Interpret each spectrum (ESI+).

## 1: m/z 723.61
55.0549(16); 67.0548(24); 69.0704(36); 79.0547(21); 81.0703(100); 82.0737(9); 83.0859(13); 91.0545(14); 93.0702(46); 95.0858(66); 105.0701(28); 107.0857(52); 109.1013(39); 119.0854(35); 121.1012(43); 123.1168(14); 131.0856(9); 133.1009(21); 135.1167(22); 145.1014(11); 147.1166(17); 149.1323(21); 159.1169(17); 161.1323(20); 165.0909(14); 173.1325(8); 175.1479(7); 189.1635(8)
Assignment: Fragments with one fitting formula: 173.1325 C13H17+, 161.1323 C12H17+, 159.1169 C12H15+, 149.1323 C11H17+, 145.1014 C11H13+, 131.0856 C10H11+, 123.1168 C9H15+, 119.0854 C9H11+, 109.1013 C8H13+, 107.0857 C8H11+, 105.0701 C8H9+, 95.0858 C7H11+, 93.0702 C7H9+, 91.0545 C7H7+, 83.0859 C6H11+, 81.0703 C6H9+, 79.0547 C6H7+, 69.0704 C5H9+, 67.0548 C5H7+, 55.0549 C4H7+. Formula: undetermined. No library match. Elutes at 608 s.

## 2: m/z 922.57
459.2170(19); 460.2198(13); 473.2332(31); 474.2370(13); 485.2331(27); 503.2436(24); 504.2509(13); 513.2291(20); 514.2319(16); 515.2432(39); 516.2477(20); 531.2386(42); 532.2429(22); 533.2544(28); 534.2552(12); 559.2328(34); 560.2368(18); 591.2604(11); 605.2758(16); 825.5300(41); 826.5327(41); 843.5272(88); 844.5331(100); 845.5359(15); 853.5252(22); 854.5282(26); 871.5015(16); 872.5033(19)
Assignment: Formula: undetermined. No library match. Elutes at 602 s.

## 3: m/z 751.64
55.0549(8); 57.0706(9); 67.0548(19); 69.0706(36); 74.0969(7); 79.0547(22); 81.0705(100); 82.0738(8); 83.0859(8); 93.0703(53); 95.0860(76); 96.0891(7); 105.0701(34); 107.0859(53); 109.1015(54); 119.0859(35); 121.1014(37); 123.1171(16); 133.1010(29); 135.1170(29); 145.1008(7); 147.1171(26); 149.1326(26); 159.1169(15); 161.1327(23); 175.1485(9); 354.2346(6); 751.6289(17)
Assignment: Fragments with one fitting formula: 161.1327 C12H17+, 159.1169 C12H15+, 149.1326 C11H17+, 145.1008 C11H13+, 123.1171 C9H15+, 119.0859 C9H11+, 109.1015 C8H13+, 107.0859 C8H11+, 105.0701 C8H9+, 95.0860 C7H11+, 93.0703 C7H9+, 83.0859 C6H11+, 81.0705 C6H9+, 79.0547 C6H7+, 74.0969 C4H12N+, 69.0706 C5H9+, 67.0548 C5H7+, 57.0706 C4H9+, 55.0549 C4H7+. Formula: undetermined. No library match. Elutes at 608 s.

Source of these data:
Organism: Euphorbiaceae
Mass spectrometer: Q-Exactive Plus
Preparation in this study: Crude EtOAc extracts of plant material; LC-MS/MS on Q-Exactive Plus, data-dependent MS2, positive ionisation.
Extract: ethyl acetate
Material: plant crude extract
Method: Q-Exactive Plus, ddMS2, positive mode
Setting: New Caledonia
Data set: New Caledonian Euphorbiaceae part2
MassIVE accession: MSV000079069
